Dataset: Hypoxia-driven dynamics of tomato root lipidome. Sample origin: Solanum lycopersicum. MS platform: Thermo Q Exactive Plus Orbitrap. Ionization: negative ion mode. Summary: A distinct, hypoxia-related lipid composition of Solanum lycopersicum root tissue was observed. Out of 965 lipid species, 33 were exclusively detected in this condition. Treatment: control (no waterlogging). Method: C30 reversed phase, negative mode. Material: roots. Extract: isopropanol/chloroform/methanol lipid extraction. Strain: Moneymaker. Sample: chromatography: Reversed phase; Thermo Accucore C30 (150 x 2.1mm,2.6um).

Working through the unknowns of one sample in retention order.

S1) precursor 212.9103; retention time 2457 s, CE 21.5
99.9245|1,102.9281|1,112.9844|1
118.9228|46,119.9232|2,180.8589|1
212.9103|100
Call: Reads as inorganic or metal-containing ion. (p = 0.80)

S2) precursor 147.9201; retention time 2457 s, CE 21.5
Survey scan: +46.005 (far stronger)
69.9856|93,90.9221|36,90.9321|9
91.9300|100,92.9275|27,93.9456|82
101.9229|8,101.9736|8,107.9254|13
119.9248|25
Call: Reads as inorganic or metal-containing ion. (p = 0.80)

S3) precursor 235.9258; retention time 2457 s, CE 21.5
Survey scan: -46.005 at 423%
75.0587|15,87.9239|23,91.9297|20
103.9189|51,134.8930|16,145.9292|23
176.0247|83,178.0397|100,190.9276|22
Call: Reads as inorganic or metal-containing ion. (p = 0.80)
